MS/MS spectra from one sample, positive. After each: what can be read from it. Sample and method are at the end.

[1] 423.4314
97.1007(4) C7H13+
98.0961(4) C6H12N+
99.0914(80) C5H11N2+
109.1012(4) C8H13+
111.1168(3) C8H15+
112.0756(4) C6H10NO+
123.1167(20) C9H15+
140.1075(5) C8H14NO+
140.1433(64) C9H18N+
155.1542(11) C9H19N2+
169.1339(3) C9H17N2O+
195.1373(4)
350.3412(5) C23H44NO+ loss of C4H11N
363.2570(4)
367.2750(10)
381.2680(6)
405.3763(3)
423.4306(100) C27H55N2O+ (precursor)
Call: [M+H]+ of C27H54N2O; a weak lead is N-(2,2,6,6-tetramethylpiperidin-4-yl)octadecanamide, CCCCCCCCCCCCCCCCCC(=O)NC1CC(C)(C)NC(C)(C)C1 or something close to it. tR 36.5 min.
Possible structures for C27H54N2O [M+H]+ (probability): N-(2,2,6,6-tetramethylpiperidin-4-yl)octadecanamide, CCCCCCCCCCCCCCCCCC(=O)NC1CC(C)(C)NC(C)(C)C1 (0.64) | not listed (0.36)

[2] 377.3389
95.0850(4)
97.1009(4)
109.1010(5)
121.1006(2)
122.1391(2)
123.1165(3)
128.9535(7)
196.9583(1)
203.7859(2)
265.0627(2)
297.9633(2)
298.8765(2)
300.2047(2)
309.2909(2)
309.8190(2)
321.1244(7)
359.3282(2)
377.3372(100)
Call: Mass differences fit H2O to 359.3282. Fragments with one fitting formula: 123.1165 C9H15+, 121.1006 C9H13+, 109.1010 C8H13+, 97.1009 C7H13+, 95.0850 C7H11+. tR 34.5 min.

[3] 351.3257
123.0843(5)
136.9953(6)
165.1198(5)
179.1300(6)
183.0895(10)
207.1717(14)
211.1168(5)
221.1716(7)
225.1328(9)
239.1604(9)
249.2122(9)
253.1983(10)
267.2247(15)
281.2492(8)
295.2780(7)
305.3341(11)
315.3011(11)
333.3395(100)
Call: The ion is C23H43O2+. This scan alone may not settle the call. Some main peaks are unassigned, so the spectrum may be mixed. tR 34.5 min.

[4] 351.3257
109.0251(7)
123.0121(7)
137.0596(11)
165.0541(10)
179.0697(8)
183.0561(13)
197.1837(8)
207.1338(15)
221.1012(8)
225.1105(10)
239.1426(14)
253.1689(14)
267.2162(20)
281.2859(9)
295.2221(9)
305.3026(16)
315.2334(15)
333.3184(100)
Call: The ion is C23H43O2+. This scan alone may not settle the call. Some main peaks are unassigned, so the spectrum may be mixed. tR 35.6 min.

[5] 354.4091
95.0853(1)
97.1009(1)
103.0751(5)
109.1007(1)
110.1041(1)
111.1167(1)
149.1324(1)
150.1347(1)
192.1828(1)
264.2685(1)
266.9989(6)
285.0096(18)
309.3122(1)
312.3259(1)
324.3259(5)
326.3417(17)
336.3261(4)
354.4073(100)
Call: Fragments with one fitting formula: 149.1324 C11H17+, 111.1167 C8H15+, 109.1007 C8H13+, 103.0751 C5H11O2+, 97.1009 C7H13+. tR 34.9 min.

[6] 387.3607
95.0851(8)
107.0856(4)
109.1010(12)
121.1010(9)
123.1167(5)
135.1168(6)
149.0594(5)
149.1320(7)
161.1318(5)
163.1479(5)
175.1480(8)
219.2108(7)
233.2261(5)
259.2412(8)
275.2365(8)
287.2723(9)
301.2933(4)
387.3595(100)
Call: Tentative formulas, best first: C27H47O+ (79% of fragment height). If C27H47O+: main product ions: 287.2723 C21H35+, 275.2365 C19H31O+, 259.2412 C19H31+, 233.2261 C17H29+, 219.2108 C16H27+, 175.1480 C13H19+, 163.1479 C12H19+, 161.1318 C12H17+, 149.1320 C11H17+, 135.1168 C10H15+, 123.1167 C9H15+, 121.1010 C9H13+, 109.1010 C8H13+, 107.0856 C8H11+, 95.0851 C7H11+. tR 36.3 min.

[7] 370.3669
97.1001(3)
106.0864(3)
109.1009(3)
118.0495(6)
123.1166(3)
128.9530(3)
195.0363(4)
296.3307(5) C20H42N+ loss of C3H6O2
310.3473(4)
314.3420(19) C20H44NO+ loss of C3H4O
325.3246(2)
340.3558(6)
352.3574(100) C23H46NO+ loss of H2O
370.3725(41)
Call: Ion C23H48NO2+, likely [M+H]+ of C23H47NO2; structure open. tR 36.4 min.

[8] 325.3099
95.0852(10) C7H11+
97.1009(7) C7H13+
107.0850(3) C8H11+
109.1009(9) C8H13+
111.1168(4) C8H15+
113.0956(2) C7H13O+
121.1011(4) C9H13+
123.1168(6) C9H15+
125.0960(3) C8H13O+
135.1169(4) C10H15+ loss of C11H26O2
137.1328(3) C10H17+ loss of C11H24O2
139.1113(3) C9H15O+ loss of C12H26O
149.1327(4) C11H17+ loss of C10H24O2
153.1279(2) C10H17O+ loss of C11H24O
265.9885(3)
289.2886(6) C21H37+ loss of 2 H2O
307.2993(39) C21H39O+ loss of H2O
325.3088(100) C21H41O2+ (precursor)
Call: Ion C21H41O2+, likely [M+H]+ of C21H40O2; structure open. tR 34.3 min.

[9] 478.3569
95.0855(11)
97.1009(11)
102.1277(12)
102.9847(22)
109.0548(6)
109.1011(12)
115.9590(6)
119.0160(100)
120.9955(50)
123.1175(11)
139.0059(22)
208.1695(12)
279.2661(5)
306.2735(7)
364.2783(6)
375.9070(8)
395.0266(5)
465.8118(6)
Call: Fragments with one fitting formula: 109.1011 C8H13+, 102.1277 C6H16N+, 97.1009 C7H13+, 95.0855 C7H11+. tR 35.6 min.

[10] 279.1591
149.0232(100) C8H5O3+ loss of C8H18O
230.1610(8)
Call: Ion C16H23O4+, likely [M+H]+ of C16H22O4; structure open. This scan alone may not settle the call. tR 35.3 min.
Possible structures for C16H22O4 [M+H]+ (probability): Dibutyl phthalate, CCCCOC(=O)c1ccccc1C(=O)OCCCC (0.27) | Diisobutyl phthalate, CC(C)COC(=O)c1ccccc1C(=O)OCC(C)C (0.06) | Octyl hydrogen phthalate, CCCCCCCCOC(=O)c1ccccc1C(=O)O (0.05) | not listed (0.62)

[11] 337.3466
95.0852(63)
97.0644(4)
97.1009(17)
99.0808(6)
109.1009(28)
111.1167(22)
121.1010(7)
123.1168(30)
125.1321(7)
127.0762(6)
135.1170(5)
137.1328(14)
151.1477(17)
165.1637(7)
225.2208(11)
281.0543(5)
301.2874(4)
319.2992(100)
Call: Fragments with one fitting formula: 165.1637 C12H21+, 151.1477 C11H19+, 137.1328 C10H17+, 125.1321 C9H17+, 123.1168 C9H15+, 121.1010 C9H13+, 111.1167 C8H15+, 109.1009 C8H13+, 99.0808 C6H11O+, 97.1009 C7H13+, 95.0852 C7H11+. tR 34.9 min.

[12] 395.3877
95.0852(49) C7H11+
97.1009(58) C7H13+
107.0852(13) C8H11+
109.1009(100) C8H13+
111.1167(48) C8H15+
121.1011(17) C9H13+
123.1167(86) C9H15+
125.1327(14) C9H17+
135.1173(14) C10H15+
137.1326(54) C10H17+
149.1323(28) C11H17+
151.1483(49) C11H19+
163.1475(12) C12H19+
165.1640(15) C12H21+
167.0681(17)
191.1806(13)
306.3165(24)
363.3410(13)
Call: Ion C26H51O2+, likely [M+H]+ of C26H50O2; structure open. tR 34.3 min.

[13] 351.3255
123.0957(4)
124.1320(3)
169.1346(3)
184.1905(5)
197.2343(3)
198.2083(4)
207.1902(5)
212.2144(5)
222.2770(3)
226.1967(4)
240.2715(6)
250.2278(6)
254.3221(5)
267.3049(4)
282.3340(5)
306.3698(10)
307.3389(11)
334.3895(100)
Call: The ion is C23H43O2+. This scan alone may not settle the call. Some main peaks are unassigned, so the spectrum may be mixed. tR 34.5 min.

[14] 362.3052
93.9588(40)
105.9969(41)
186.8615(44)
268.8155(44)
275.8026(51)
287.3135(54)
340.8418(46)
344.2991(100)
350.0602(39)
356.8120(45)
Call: Tentative composition C23H40NO2+. tR 34.9 min.

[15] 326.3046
95.0852(17) C7H11+
97.1009(15) C7H13+
109.1009(11) C8H13+
111.1165(5) C8H15+
123.1167(7) C9H15+
137.1326(5) C10H17+ loss of C10H23NO2
140.1070(14) C8H14NO+ loss of C12H26O
153.0691(7)
164.9200(4)
224.9794(6)
228.2322(25) C14H30NO+ loss of C6H10O
229.1016(5)
233.0355(6)
266.0045(6)
266.9897(26)
284.2948(100) C18H38NO+ loss of C2H2O
307.2997(10)
308.3033(19)
Call: Ion C20H40NO2+, likely [M+H]+ of C20H39NO2; structure open. tR 34.1 min.

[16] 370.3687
95.0853(100) C7H11+
97.1009(73) C7H13+
109.1010(96) C8H13+
111.1166(38) C8H15+
123.1167(46) C9H15+
135.1169(32) C10H15+
147.1166(28) C11H15+
148.1192(19)
149.1326(18) C11H17+
151.1474(18) C11H19+
161.1326(24) C12H17+
162.1359(29)
175.1474(17) C13H19+ loss of C10H29NO2
183.1740(27) C12H23O+ loss of C11H25NO
244.2148(21)
323.3288(21)
340.3572(44) C22H46NO+ loss of CH2O
352.3558(70) C23H46NO+ loss of H2O
Call: Ion C23H48NO2+, likely [M+H]+ of C23H47NO2; structure open. This scan alone may not settle the call. tR 35.2 min.

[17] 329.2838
98.9840(21)
171.1168(100) C13H15+ loss of C10H22O
174.9925(3)
189.1257(3)
191.1428(3)
219.1394(4)
227.1796(30) C17H23+ loss of C6H14O
245.1894(7) C17H25O+ loss of C6H12
298.3143(3)
299.3142(8)
311.1653(2)
329.2806(10) C23H37O+ (precursor)
Call: Tentative composition C23H37O+. tR 34.9 min.

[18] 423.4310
98.0962(7) C6H12N+
99.0914(74) C5H11N2+
109.1010(2)
112.0756(3) C6H10NO+
123.1168(17) C9H15+
124.1121(2)
140.1434(59) C9H18N+
155.1543(11) C9H19N2+
169.1333(3) C9H17N2O+
183.1493(3) C10H19N2O+
284.2955(3) C18H38NO+ loss of C9H17N
348.3615(2)
350.3412(6) C23H44NO+ loss of C4H11N
367.2727(3)
377.3791(2)
381.2678(2)
405.3737(5)
423.4306(100) C27H55N2O+ (precursor)
Call: [M+H]+ of C27H54N2O; a weak lead is N-(2,2,6,6-tetramethylpiperidin-4-yl)octadecanamide, CCCCCCCCCCCCCCCCCC(=O)NC1CC(C)(C)NC(C)(C)C1 or something close to it. tR 35.4 min.
Possible structures for C27H54N2O [M+H]+ (probability): N-(2,2,6,6-tetramethylpiperidin-4-yl)octadecanamide, CCCCCCCCCCCCCCCCCC(=O)NC1CC(C)(C)NC(C)(C)C1 (0.65) | not listed (0.35)

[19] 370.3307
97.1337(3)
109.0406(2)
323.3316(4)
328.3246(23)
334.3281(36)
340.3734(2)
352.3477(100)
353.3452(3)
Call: The ion is C22H44NO3+. This scan alone may not settle the call. Some main peaks are unassigned, so the spectrum may be mixed. tR 34.1 min.

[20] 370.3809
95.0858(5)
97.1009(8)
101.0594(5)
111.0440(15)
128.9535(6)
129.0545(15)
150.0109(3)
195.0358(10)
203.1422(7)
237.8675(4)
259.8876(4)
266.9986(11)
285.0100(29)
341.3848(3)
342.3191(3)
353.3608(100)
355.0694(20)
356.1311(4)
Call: Fragments with one fitting formula: 129.0545 C6H9O3+, 111.0440 C6H7O2+, 101.0594 C5H9O2+, 97.1009 C7H13+, 95.0858 C7H11+. tR 36.2 min.

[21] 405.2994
95.0853(14) C7H11+
98.9834(9)
109.1006(17) C8H13+
118.1220(9)
121.1014(14) C9H13+
123.1166(17) C9H15+
128.9533(18)
137.1329(17) C10H17+
145.9256(8)
149.0234(100) C8H5O3+
165.1274(8) C11H17O+
214.1846(8)
223.1703(10)
228.8678(8)
255.1126(7)
266.0836(7)
353.1719(8)
387.3357(24)
Call: Tentative composition C25H41O4+. tR 35.2 min.

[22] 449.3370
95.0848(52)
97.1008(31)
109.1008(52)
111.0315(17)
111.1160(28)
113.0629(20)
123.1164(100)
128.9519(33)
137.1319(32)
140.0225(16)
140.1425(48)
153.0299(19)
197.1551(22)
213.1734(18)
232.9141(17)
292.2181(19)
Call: Fragments with one fitting formula: 153.0299 C6H5N2O3+, 137.1319 C10H17+, 123.1164 C9H15+, 109.1008 C8H13+, 97.1008 C7H13+. tR 36.2 min.

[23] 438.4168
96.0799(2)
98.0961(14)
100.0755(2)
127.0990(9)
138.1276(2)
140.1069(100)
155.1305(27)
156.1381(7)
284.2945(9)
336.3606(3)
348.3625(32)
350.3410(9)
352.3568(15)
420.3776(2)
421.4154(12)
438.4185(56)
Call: Fragments with one fitting formula: 156.1381 C9H18NO+, 140.1069 C8H14NO+, 98.0961 C6H12N+. tR 34.4 min.

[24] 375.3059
207.1167(70) C16H15+ loss of C12H24
263.1794(26) C20H23+ loss of C8H16
319.2420(8) C24H31+ loss of C4H8
360.2806(7)
375.3025(100) C28H39+ (precursor)
Call: Tentative composition C28H39+. tR 36.5 min.

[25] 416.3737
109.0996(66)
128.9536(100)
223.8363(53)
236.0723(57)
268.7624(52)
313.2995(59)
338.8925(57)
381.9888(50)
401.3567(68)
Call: Tentative composition C24H50NO4+. This scan alone may not settle the call. tR 34.3 min.

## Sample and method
Sample origin: Homo sapiens
MS platform: LTQ Orbitrap Velos
Sample metadata: material: primary lung fibroblasts; method: lipidomics LC-MS/MS, positive mode, HSS T3, LTQ Orbitrap Velos; time: 0 h; treatment: icMERS-CoV infection
Data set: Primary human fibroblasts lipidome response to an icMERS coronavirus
